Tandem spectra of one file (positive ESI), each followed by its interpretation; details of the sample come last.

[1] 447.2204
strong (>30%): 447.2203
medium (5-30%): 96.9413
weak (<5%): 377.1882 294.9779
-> The ion is C19H36NaO10+. This ion alone may not settle the call.

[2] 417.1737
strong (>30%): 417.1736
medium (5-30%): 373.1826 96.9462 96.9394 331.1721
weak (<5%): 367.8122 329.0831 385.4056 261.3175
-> The ion is C17H30NaO10+. This ion alone may not settle the call.

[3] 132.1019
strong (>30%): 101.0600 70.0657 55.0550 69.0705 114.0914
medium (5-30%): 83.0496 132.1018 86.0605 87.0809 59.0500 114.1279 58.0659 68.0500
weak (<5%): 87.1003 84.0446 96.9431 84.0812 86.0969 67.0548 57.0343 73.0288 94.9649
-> Precursor loses H2O to 114.0914, CH5N to 101.0600, CH3NO to 87.0809, C2H6O to 86.0605. Tentatively 5-(methylamino)pentanoic acid, CNCCCCC(=O)O or a related isomer (C6H13NO2, [M+H]+). Estimated probability 0.56.
Structure candidates for C6H13NO2 [M+H]+, most likely first: 5-(methylamino)pentanoic acid, CNCCCCC(=O)O 0.56 | other 0.44

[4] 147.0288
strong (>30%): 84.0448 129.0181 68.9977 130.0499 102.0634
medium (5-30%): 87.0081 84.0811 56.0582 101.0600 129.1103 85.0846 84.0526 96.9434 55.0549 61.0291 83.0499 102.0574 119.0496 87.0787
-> Precursor loses H2O to 129.0181, C2H4O2 to 87.0081. By mass alone: 87.0081 C3H3O3+, 84.0448 C4H6NO+. Formula: undetermined. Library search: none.

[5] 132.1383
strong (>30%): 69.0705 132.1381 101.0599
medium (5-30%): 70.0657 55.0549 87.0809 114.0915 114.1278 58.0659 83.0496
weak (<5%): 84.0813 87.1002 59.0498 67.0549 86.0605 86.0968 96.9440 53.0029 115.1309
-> Precursor loses H2O to 114.1278, C2H7N to 87.0809. C7H18NO+; most likely C7H17NO as [M+H]+. No structure assigned. Estimated probability 0.77.
Structure candidates for C7H17NO [M+H]+, most likely first: 3-(dimethylamino)-2,2-dimethylpropan-1-ol, CN(C)CC(C)(C)CO 0.10 | 3-(ethylamino)pentan-2-ol, CCNC(CC)C(C)O 0.04 | other 0.86

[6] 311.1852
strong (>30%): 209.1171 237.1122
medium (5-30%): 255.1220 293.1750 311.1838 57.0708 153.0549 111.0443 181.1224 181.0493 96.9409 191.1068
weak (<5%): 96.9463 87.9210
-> Precursor loses H2O to 293.1750, C4H8 to 255.1220. C17H27O5+; most likely C17H26O5 as [M+H]+. No structure assigned. Estimated probability 0.83.
